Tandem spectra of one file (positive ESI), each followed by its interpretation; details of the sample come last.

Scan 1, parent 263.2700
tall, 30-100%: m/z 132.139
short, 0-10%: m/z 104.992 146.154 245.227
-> Best ion formula, uncertain: C14H35N2O2+. Estimated probability 0.74. It comes off at 30.2 min.
Annotated peaks: m/z 132.139 C7H18NO+

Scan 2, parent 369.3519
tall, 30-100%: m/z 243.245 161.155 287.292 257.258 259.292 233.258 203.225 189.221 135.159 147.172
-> Composition C27H45+; not identified further. A better scan would help confirm this. Much of the strong signal is not assigned to this ion. It comes off at 30.3 min.

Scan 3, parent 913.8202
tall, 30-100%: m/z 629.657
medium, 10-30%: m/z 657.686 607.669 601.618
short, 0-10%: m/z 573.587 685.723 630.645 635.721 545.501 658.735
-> C57H110NaO6+; most likely C57H110O6 as [M+Na]+. No structure assigned. Likely class: Glycerolipids. A better scan would help confirm this. Estimated probability 0.91. It comes off at 30.3 min.
Annotated peaks: m/z 629.657 C42H86NaO+

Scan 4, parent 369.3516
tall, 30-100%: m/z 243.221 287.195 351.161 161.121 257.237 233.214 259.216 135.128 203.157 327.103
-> Composition C27H45+; not identified further. A better scan would help confirm this. It comes off at 30.5 min.

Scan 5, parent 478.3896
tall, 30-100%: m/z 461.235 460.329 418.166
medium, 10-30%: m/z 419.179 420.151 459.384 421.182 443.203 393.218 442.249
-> Best ion formula, uncertain: C29H52NO4+. A better scan would help confirm this. Much of the strong signal is not assigned to this ion. It comes off at 30.5 min.

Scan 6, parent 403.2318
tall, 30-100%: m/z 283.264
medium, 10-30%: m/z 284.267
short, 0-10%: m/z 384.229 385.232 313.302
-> Best ion formula, uncertain: C20H35O8+. A better scan would help confirm this. Estimated probability 0.74. It comes off at 30.6 min.

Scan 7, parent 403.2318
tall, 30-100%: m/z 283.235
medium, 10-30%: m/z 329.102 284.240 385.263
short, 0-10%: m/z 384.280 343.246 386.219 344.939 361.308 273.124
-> Best ion formula, uncertain: C20H35O8+. A better scan would help confirm this. Much of the strong signal is not assigned to this ion. It comes off at 30.6 min.

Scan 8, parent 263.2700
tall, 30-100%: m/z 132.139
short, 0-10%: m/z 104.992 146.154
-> Best ion formula, uncertain: C14H35N2O2+. Estimated probability 0.74. It comes off at 30.6 min.
Annotated peaks: m/z 132.139 C7H18NO+

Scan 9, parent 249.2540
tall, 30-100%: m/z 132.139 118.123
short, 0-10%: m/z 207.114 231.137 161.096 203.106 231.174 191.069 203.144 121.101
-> Fragments with one fitting formula: 132.139 C7H18NO+, 118.123 C6H16NO+. No formula scored well. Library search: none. It comes off at 30.7 min.

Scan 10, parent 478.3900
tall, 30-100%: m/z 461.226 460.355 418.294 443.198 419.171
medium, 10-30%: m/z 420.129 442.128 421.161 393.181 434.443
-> Best ion formula, uncertain: C29H52NO4+. A better scan would help confirm this. It comes off at 30.8 min.

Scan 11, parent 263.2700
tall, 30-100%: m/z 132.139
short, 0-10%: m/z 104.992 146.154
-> Best ion formula, uncertain: C14H35N2O2+. Estimated probability 0.74. It comes off at 30.9 min.
Annotated peaks: m/z 132.139 C7H18NO+

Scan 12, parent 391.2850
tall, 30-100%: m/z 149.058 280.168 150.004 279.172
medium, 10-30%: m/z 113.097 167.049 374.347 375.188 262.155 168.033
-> Best ion formula, uncertain: C24H39O4+. Much of the strong signal is not assigned to this ion. It comes off at 30.9 min.

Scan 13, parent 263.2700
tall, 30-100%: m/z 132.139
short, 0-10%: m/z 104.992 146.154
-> Best ion formula, uncertain: C14H35N2O2+. Estimated probability 0.74. It comes off at 31.1 min.
Annotated peaks: m/z 132.139 C7H18NO+

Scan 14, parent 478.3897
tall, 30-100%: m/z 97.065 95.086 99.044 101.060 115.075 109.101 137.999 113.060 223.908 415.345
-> Best ion formula, uncertain: C29H52NO4+. Estimated probability 0.85. It comes off at 31.1 min.
Annotated peaks: m/z 415.345 C27H45NO2+•; m/z 115.075 C6H11O2+; m/z 113.060 C6H9O2+; m/z 109.101 C8H13+; m/z 101.060 C5H9O2+; m/z 99.044 C5H7O2+; m/z 97.065 C6H9O+; m/z 95.086 C7H11+

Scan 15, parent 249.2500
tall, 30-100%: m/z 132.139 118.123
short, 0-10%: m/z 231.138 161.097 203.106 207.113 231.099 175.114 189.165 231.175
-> No formula scored well. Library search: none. It comes off at 31.1 min.

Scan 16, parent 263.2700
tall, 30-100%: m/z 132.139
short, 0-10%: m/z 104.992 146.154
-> Best ion formula, uncertain: C14H35N2O2+. Estimated probability 0.74. It comes off at 31.2 min.
Annotated peaks: m/z 132.139 C7H18NO+

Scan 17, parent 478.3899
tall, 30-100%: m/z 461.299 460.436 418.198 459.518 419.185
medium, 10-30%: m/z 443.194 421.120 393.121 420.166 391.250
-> Best ion formula, uncertain: C29H52NO4+. Much of the strong signal is not assigned to this ion. It comes off at 31.3 min.

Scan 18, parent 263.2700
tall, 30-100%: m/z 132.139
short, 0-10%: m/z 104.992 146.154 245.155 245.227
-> Best ion formula, uncertain: C14H35N2O2+. Estimated probability 0.74. It comes off at 31.4 min.
Annotated peaks: m/z 132.139 C7H18NO+

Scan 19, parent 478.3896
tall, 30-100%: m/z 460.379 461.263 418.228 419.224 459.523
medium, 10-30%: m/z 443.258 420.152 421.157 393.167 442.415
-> Composition C29H52NO4+; not identified further. It comes off at 31.5 min.

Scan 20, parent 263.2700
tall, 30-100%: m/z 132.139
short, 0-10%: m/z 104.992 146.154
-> Best ion formula, uncertain: C14H35N2O2+. Estimated probability 0.74. It comes off at 31.7 min.
Annotated peaks: m/z 132.139 C7H18NO+

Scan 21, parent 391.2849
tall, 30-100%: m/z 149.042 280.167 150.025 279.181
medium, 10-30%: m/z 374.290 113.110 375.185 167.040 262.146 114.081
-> Composition C24H39O4+; not identified further. A better scan would help confirm this. Much of the strong signal is not assigned to this ion. It comes off at 31.7 min.

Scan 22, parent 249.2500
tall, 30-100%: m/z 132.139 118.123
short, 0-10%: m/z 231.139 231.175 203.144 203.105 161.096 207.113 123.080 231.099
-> No formula scored well. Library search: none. It comes off at 31.7 min.

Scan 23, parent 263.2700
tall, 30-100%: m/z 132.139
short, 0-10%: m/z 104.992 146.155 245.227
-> Best ion formula, uncertain: C14H35N2O2+. Estimated probability 0.74. It comes off at 31.8 min.
Annotated peaks: m/z 132.139 C7H18NO+

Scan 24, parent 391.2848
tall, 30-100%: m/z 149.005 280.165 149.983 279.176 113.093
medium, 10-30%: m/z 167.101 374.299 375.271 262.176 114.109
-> Composition C24H39O4+; not identified further. A better scan would help confirm this. Much of the strong signal is not assigned to this ion. It comes off at 31.8 min.

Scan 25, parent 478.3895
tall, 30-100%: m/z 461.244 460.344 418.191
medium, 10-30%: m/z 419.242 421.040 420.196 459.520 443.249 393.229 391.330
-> Best ion formula, uncertain: C29H52NO4+. Much of the strong signal is not assigned to this ion. It comes off at 31.9 min.

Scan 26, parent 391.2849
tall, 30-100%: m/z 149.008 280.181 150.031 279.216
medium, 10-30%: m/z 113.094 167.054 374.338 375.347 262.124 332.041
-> Composition C24H39O4+; not identified further. A better scan would help confirm this. Much of the strong signal is not assigned to this ion. It comes off at 32.0 min.

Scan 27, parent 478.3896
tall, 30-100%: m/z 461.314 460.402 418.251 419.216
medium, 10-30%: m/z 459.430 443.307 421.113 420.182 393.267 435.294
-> Composition C29H52NO4+; not identified further. A better scan would help confirm this. Much of the strong signal is not assigned to this ion. It comes off at 32.0 min.

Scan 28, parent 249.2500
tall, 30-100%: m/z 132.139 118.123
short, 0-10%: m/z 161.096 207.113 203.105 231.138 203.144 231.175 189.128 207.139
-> No formula scored well. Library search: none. It comes off at 32.0 min.

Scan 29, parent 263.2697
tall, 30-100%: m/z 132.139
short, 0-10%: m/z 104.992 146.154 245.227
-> Best ion formula, uncertain: C14H35N2O2+. Estimated probability 0.74. It comes off at 32.1 min.
Annotated peaks: m/z 132.139 C7H18NO+

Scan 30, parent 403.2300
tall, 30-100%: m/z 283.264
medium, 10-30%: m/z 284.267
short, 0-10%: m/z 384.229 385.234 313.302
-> Candidate ion formulas, none certain: C24H35O3S+, score 0.25. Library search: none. It comes off at 32.1 min.

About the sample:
Acquired on: LTQ Velos ETD
Method: LC-MS/MS lipidomics, positive mode
Run type: pooled QC
Study: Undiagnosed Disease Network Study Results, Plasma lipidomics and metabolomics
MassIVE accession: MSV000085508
